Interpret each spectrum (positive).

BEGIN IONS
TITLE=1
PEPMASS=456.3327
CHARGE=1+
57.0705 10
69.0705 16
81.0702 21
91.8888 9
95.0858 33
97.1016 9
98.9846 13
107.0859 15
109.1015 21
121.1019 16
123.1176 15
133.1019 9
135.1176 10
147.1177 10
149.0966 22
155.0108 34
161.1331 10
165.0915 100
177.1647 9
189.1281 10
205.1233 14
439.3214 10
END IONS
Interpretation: Ion formula probably C25H46NO6+. The call may need more than this one scan. tR 5.4 min.
Fragment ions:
- m/z 57.0705 C4H9+
- m/z 69.0705 C5H9+
- m/z 81.0702 C6H9+
- m/z 95.0858 C7H11+
- m/z 97.1016 C7H13+
- m/z 107.0859 C8H11+
- m/z 109.1015 C8H13+
- m/z 121.1019 C9H13+
- m/z 123.1176 C9H15+
- m/z 133.1019 C10H13+
- m/z 135.1176 C10H15+
- m/z 147.1177 C11H15+
- m/z 149.0966 C10H13O+
- m/z 161.1331 C12H17+
- m/z 165.0915 C10H13O2+
- m/z 177.1647 C13H21+
- m/z 189.1281 C13H17O+
- m/z 205.1233 C13H17O2+

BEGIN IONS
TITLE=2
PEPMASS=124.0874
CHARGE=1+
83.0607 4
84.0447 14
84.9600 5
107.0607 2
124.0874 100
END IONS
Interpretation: Ion formula probably C6H10N3+. tR 5.4 min.

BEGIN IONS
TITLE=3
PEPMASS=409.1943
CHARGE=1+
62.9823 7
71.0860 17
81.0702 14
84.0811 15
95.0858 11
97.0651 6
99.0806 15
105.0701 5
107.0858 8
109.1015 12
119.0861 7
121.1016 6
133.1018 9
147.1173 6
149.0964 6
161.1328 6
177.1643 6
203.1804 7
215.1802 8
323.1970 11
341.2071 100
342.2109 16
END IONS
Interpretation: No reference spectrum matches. No confident formula. Small ions: 161.1328 C12H17+, 149.0964 C10H13O+, 147.1173 C11H15+, 133.1018 C10H13+, 121.1016 C9H13+, 119.0861 C9H11+, 109.1015 C8H13+, 107.0858 C8H11+, 105.0701 C8H9+, 99.0806 C6H11O+, 97.0651 C6H9O+, 95.0858 C7H11+, 84.0811 C5H10N+, 81.0702 C6H9+, 71.0860 C5H11+. tR 5.4 min.

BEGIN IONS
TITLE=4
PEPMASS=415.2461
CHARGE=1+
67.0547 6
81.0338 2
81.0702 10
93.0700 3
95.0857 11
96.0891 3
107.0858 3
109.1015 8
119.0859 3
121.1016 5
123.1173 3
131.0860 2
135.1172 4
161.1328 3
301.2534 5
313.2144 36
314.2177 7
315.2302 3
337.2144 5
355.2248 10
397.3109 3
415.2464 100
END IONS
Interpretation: C23H36NaO5+; most likely C23H36O5 as [M+Na]+. No structure assigned. tR 5.4 min.
Fragment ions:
- m/z 67.0547 C5H7+
- m/z 81.0338 C5H5O+
- m/z 81.0702 C6H9+
- m/z 93.0700 C7H9+
- m/z 95.0857 C7H11+
- m/z 107.0858 C8H11+
- m/z 109.1015 C8H13+
- m/z 119.0859 C9H11+
- m/z 121.1016 C9H13+
- m/z 123.1173 C9H15+
- m/z 131.0860 C10H11+
- m/z 135.1172 C10H15+
- m/z 161.1328 C12H17+
- m/z 301.2534 C21H33O+
- m/z 313.2144 C19H30NaO2+
- m/z 315.2302 C19H32NaO2+
- m/z 337.2144 C21H30NaO2+ (C2H6O3 lost)
- m/z 355.2248 C21H32NaO3+ (C2H4O2 lost)
- m/z 415.2464 precursor

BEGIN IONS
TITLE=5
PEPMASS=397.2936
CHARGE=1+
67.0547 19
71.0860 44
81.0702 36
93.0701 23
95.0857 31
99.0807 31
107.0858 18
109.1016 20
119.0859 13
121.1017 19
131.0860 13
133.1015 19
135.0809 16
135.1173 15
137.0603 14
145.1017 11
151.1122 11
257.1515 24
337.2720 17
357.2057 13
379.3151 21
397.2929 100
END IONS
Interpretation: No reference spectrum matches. No confident formula. Precursor loses C2H4O2 to 337.2720. Small ions: 151.1122 C10H15O+, 145.1017 C11H13+, 137.0603 C8H9O2+, 135.1173 C10H15+, 135.0809 C9H11O+, 133.1015 C10H13+, 131.0860 C10H11+, 121.1017 C9H13+, 119.0859 C9H11+, 109.1016 C8H13+, 107.0858 C8H11+, 99.0807 C6H11O+, 95.0857 C7H11+, 93.0701 C7H9+, 81.0702 C6H9+, 71.0860 C5H11+, 67.0547 C5H7+. tR 5.4 min.

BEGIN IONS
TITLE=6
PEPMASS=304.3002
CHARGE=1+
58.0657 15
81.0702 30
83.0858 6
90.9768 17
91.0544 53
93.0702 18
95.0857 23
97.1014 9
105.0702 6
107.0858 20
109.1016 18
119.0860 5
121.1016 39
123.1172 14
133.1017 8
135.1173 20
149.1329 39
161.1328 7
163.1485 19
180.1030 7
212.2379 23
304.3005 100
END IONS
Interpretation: Composition C21H38N+; not identified further. This scan alone may not settle the call. tR 5.4 min.
Fragment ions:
- m/z 58.0657 C3H8N+
- m/z 81.0702 C6H9+
- m/z 83.0858 C6H11+
- m/z 91.0544 C7H7+
- m/z 93.0702 C7H9+
- m/z 95.0857 C7H11+
- m/z 97.1014 C7H13+
- m/z 105.0702 C8H9+
- m/z 107.0858 C8H11+
- m/z 109.1016 C8H13+
- m/z 119.0860 C9H11+
- m/z 121.1016 C9H13+
- m/z 123.1172 C9H15+
- m/z 133.1017 C10H13+
- m/z 135.1173 C10H15+
- m/z 149.1329 C11H17+
- m/z 161.1328 C12H17+
- m/z 163.1485 C12H19+
- m/z 212.2379 C14H30N+ (C7H8 lost)
- m/z 304.3005 precursor

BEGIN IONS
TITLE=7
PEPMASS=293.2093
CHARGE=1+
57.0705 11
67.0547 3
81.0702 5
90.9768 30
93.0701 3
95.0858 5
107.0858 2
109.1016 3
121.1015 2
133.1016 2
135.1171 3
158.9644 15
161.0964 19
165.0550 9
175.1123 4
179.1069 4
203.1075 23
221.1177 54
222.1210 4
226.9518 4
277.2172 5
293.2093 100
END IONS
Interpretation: Composition C16H30NaO3+; not identified further. This ion alone may not settle the call. tR 5.5 min.

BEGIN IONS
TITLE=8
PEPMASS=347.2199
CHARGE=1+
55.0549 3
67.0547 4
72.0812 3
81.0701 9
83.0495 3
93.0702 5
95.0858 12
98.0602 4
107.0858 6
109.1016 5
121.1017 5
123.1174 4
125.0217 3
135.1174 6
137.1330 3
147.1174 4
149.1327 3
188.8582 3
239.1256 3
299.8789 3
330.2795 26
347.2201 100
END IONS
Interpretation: Composition C19H32NaO4+; not identified further. This ion alone may not settle the call. tR 5.5 min.
Fragment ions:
- m/z 55.0549 C4H7+
- m/z 67.0547 C5H7+
- m/z 81.0701 C6H9+
- m/z 83.0495 C5H7O+
- m/z 93.0702 C7H9+
- m/z 95.0858 C7H11+
- m/z 107.0858 C8H11+
- m/z 109.1016 C8H13+
- m/z 121.1017 C9H13+
- m/z 123.1174 C9H15+
- m/z 125.0217 C4H6NaO3+
- m/z 135.1174 C10H15+
- m/z 137.1330 C10H17+
- m/z 147.1174 C11H15+
- m/z 149.1327 C11H17+
- m/z 239.1256 C11H20NaO4+
- m/z 347.2201 precursor

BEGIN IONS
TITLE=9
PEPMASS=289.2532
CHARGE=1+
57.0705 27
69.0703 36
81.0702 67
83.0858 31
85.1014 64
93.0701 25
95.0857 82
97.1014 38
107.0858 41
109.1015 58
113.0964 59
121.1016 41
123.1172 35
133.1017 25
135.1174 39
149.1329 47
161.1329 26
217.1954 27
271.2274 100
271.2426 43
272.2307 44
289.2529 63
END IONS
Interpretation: Composition C20H33O+; not identified further. tR 5.5 min.
Fragment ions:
- m/z 57.0705 C4H9+
- m/z 69.0703 C5H9+
- m/z 81.0702 C6H9+
- m/z 83.0858 C6H11+
- m/z 85.1014 C6H13+
- m/z 93.0701 C7H9+
- m/z 95.0857 C7H11+
- m/z 97.1014 C7H13+
- m/z 107.0858 C8H11+
- m/z 109.1015 C8H13+
- m/z 113.0964 C7H13O+
- m/z 121.1016 C9H13+
- m/z 123.1172 C9H15+
- m/z 133.1017 C10H13+
- m/z 135.1174 C10H15+
- m/z 149.1329 C11H17+
- m/z 161.1329 C12H17+
- m/z 217.1954 C16H25+ (C4H8O lost)
- m/z 271.2426 C20H31+ (H2O lost)
- m/z 289.2529 precursor

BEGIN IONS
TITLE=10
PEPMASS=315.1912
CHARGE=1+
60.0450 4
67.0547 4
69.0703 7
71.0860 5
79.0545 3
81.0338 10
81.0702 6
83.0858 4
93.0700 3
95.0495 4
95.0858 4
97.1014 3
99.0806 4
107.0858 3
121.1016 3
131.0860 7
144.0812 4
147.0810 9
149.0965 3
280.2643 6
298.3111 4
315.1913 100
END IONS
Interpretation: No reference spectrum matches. Ranked ion formulas (unconfirmed): C15H27N2O5+ (score 0.11, explains 90%). Small ions: 149.0965 C10H13O+, 144.0812 C10H10N+, 131.0860 C10H11+, 121.1016 C9H13+, 107.0858 C8H11+, 99.0806 C6H11O+, 97.1014 C7H13+, 95.0858 C7H11+, 95.0495 C6H7O+, 93.0700 C7H9+, 83.0858 C6H11+, 81.0702 C6H9+, 81.0338 C5H5O+, 79.0545 C6H7+, 71.0860 C5H11+, 69.0703 C5H9+, 67.0547 C5H7+, 60.0450 C2H6NO+. tR 5.5 min.

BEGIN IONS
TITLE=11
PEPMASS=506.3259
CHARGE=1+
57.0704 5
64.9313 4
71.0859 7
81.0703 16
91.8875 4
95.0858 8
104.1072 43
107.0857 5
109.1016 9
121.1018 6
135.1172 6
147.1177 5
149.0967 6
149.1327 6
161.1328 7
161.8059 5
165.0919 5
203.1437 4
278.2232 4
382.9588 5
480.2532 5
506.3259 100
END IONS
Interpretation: Ion formula probably C30H45NNaO4+. This ion alone may not settle the call. tR 5.5 min.
Fragment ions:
- m/z 57.0704 C4H9+
- m/z 71.0859 C5H11+
- m/z 81.0703 C6H9+
- m/z 95.0858 C7H11+
- m/z 104.1072 C5H14NO+
- m/z 107.0857 C8H11+
- m/z 109.1016 C8H13+
- m/z 121.1018 C9H13+
- m/z 135.1172 C10H15+
- m/z 147.1177 C11H15+
- m/z 149.0967 C10H13O+
- m/z 149.1327 C11H17+
- m/z 161.1328 C12H17+
- m/z 165.0919 C10H13O2+
- m/z 203.1437 C14H19O+
- m/z 506.3259 precursor

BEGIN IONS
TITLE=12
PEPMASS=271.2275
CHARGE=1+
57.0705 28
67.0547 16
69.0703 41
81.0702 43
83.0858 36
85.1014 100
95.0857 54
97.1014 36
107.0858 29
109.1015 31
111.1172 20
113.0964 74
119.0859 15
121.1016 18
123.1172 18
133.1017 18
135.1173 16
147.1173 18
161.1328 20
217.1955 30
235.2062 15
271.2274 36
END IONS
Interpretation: C16H31O3+; most likely C16H30O3 as [M+H]+. No structure assigned. tR 5.5 min.
Fragment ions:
- m/z 57.0705 C4H9+
- m/z 67.0547 C5H7+
- m/z 69.0703 C5H9+
- m/z 81.0702 C6H9+
- m/z 83.0858 C6H11+
- m/z 85.1014 C6H13+
- m/z 95.0857 C7H11+
- m/z 97.1014 C7H13+
- m/z 107.0858 C8H11+
- m/z 109.1015 C8H13+
- m/z 111.1172 C8H15+
- m/z 113.0964 C7H13O+
- m/z 119.0859 C9H11+
- m/z 121.1016 C9H13+
- m/z 123.1172 C9H15+
- m/z 133.1017 C10H13+
- m/z 135.1173 C10H15+
- m/z 147.1173 C11H15+
- m/z 217.1955 C16H25+ (3 H2O lost)
- m/z 235.2062 C16H27O+ (2 H2O lost)
- m/z 271.2274 precursor

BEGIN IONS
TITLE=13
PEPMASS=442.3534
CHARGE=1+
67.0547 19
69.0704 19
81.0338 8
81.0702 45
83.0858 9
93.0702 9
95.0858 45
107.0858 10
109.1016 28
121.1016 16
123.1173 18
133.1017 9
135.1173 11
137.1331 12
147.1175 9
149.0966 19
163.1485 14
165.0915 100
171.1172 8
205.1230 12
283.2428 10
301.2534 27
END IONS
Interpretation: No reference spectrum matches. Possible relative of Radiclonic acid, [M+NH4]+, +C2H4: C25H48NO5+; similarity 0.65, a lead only. Ranked ion formulas (unconfirmed): C25H48NO5+ (score 0.88, explains 91%). Under C25H48NO5+: assigned ions: 205.1230 C13H17O2+, 171.1172 C13H15+, 165.0915 C10H13O2+, 163.1485 C12H19+, 149.0966 C10H13O+, 147.1175 C11H15+, 137.1331 C10H17+, 135.1173 C10H15+, 133.1017 C10H13+, 123.1173 C9H15+, 121.1016 C9H13+, 109.1016 C8H13+, 107.0858 C8H11+, 95.0858 C7H11+, 93.0702 C7H9+, 83.0858 C6H11+, 81.0702 C6H9+, 81.0338 C5H5O+, 69.0704 C5H9+, 67.0547 C5H7+. tR 5.5 min.

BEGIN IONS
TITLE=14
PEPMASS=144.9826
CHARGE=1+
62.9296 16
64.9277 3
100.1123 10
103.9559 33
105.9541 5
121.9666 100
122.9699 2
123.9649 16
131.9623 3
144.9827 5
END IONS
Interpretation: Likely inorganic or metal-containing ion. tR 5.5 min.

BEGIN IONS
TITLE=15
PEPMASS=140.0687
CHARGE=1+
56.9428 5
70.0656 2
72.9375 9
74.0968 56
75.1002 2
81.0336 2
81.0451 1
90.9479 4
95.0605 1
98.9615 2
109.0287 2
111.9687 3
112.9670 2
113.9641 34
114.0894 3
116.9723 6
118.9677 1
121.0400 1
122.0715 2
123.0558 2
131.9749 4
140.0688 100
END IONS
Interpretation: Likely inorganic or metal-containing ion. This scan alone may not settle the call. tR 5.5 min.

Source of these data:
Sample origin: Homo sapiens
Instrument: Q Exactive
Study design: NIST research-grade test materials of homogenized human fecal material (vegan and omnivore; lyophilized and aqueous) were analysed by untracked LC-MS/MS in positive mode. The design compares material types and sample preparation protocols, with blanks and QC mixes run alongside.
Material form: lyophilized
Extract: methanol-water (1:1)
Material: feces
Method: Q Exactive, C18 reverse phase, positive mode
Treatment: omnivore diet
Project: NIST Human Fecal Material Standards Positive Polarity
